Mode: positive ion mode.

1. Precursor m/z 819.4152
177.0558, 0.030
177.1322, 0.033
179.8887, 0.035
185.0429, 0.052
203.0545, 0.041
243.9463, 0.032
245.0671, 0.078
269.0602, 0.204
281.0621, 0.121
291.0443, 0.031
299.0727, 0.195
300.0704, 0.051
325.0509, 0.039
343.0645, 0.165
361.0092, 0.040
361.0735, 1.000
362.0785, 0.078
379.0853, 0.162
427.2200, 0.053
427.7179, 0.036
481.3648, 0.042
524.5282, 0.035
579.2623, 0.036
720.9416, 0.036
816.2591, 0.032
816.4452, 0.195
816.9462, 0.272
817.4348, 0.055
Ion formula probably C41H64NaO15+. tR 4.7 min.
Assigned peaks: 427.2200: C18H35O11+; 245.0671: C10H13O7+; 203.0545: C8H11O6+; 185.0429: C6H10NaO5+

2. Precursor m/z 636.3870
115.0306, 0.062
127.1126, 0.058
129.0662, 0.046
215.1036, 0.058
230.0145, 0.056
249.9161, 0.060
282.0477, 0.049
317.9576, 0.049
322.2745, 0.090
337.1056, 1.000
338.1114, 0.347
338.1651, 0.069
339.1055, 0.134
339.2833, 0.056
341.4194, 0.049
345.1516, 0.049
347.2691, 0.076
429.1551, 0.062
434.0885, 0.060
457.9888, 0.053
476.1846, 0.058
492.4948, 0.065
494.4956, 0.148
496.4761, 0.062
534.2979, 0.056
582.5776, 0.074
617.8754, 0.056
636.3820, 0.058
Low-mass fragments fit 127.1126 C8H15O+. Ranked ion formulas (unconfirmed): C31H59NO10P+ (score 0.10, explains 66%). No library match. tR 6.6 min.

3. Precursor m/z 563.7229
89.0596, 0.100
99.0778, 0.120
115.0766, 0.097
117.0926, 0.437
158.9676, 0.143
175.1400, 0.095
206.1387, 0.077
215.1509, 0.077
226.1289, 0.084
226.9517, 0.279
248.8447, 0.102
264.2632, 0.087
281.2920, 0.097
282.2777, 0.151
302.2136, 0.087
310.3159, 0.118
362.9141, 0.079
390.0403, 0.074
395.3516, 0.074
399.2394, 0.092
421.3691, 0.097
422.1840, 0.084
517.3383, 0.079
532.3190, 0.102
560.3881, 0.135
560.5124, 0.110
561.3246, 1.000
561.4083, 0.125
Low-mass fragments fit 115.0766 C6H11O2+, 89.0596 C4H9O2+. No confident formula. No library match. tR 8.6 min.

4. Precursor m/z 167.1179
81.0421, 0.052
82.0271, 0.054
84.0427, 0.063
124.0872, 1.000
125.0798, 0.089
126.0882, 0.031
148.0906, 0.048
Ranked ion formulas (unconfirmed): C9H15N2O+ (score 0.15, explains 36%). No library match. tR 9.8 min.

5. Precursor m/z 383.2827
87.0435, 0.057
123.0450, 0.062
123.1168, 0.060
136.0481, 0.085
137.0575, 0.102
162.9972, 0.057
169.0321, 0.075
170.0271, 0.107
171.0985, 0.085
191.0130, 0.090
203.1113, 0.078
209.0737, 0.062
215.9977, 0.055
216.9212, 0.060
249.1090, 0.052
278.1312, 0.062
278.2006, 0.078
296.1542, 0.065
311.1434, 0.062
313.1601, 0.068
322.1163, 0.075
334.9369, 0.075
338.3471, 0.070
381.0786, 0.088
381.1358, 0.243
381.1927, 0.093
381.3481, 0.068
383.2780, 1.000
Low-mass fragments fit 123.1168 C9H15+, 123.0450 C7H7O2+, 87.0435 C4H7O2+. No confident formula. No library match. tR 10.1 min.

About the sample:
Organism or sample type: Homo sapiens
Acquired on: impact
Time: day 2
Extract: ethanol-water (9:1)
Material: feces
Method: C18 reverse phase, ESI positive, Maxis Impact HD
Clinical group: healthy
Dataset: Malawi Legume Study
Keywords: Stool, metabolomics
